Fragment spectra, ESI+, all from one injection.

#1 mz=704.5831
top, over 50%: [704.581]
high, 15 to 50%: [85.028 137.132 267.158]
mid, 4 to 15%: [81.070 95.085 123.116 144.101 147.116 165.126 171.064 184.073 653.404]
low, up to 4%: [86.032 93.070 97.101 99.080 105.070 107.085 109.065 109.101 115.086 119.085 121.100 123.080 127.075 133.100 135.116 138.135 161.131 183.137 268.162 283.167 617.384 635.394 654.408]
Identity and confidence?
Tentative formulas, best first: C43H78NO6+ (93% of fragment height). Assuming C43H78NO6+: fragment formulas: 283.167 C19H23O2+, 267.158 C15H23O4+, 183.137 C11H19O2+, 171.064 C8H11O4+, 165.126 C11H17O+, 161.131 C12H17+, 147.116 C11H15+, 133.100 C10H13+, 127.075 C7H11O2+, 123.080 C8H11O+, 119.085 C9H11+, 109.101 C8H13+, 109.065 C7H9O+, 107.085 C8H11+, 105.070 C8H9+, 99.080 C6H11O+, 97.101 C7H13+, 95.085 C7H11+, 93.070 C7H9+, 85.028 C4H5O2+, 81.070 C6H9+. Observed at 17.1 min.

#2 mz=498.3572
top, over 50%: [498.358 [C31H48NO4+ (precursor)]]
high, 15 to 50%: [95.086 [C7H11+] 128.070 [C6H10NO2+] 137.132]
mid, 4 to 15%: [81.070 [C6H9+] 130.086 [C6H12NO2+]]
low, up to 4%: [70.066 [C4H8N+] 79.055 [C6H7+] 93.070 [C7H9+] 96.089 105.070 [C8H9+] 107.086 [C8H11+] 109.101 [C8H13+] 119.085 [C9H11+] 121.101 123.116 129.074 131.087 138.136 142.086 147.080 [C10H11O+] 165.090 [C10H13O2+] 166.086 [C9H12NO2+] 168.101 [C9H14NO2+] 188.143 [C13H18N+] 192.102 [C11H14NO2+] 208.133 [C12H18NO2+] 234.148 [C14H20NO2+] 247.156 248.163 [C15H22NO2+] 294.169 [C16H24NO4+] 302.212 [C19H28NO2+] 362.232 [C21H32NO4+] 438.337 [C29H44NO2+ loss of C2H4O2] 439.340 452.352 [C30H46NO2+ loss of CH2O2]]
Best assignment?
Ion C31H48NO4+, likely [M+H]+ of C31H47NO4; structure open. Observed at 17.2 min.

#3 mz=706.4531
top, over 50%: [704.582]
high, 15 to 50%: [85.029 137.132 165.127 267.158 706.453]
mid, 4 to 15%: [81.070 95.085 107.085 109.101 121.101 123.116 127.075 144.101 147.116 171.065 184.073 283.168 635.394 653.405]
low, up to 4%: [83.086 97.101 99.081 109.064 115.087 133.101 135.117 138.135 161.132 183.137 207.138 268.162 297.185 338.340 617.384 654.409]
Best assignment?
Low-mass fragments fit 147.116 C11H15+, 107.085 C8H11+, 95.085 C7H11+, 85.029 C4H5O2+, 81.070 C6H9+. Observed at 17.1 min.

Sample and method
Source: Tethya (sponge)
Study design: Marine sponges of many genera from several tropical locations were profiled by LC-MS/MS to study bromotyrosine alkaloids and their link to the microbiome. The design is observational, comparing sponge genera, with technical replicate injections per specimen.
Material: frozen sponge tissue
Extract: dichloromethane-methanol (1:1)
Method: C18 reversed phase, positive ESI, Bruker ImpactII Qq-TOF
Setting: Solomon Islands
Title: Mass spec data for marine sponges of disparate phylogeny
Keywords: Marine sponge, Natural products
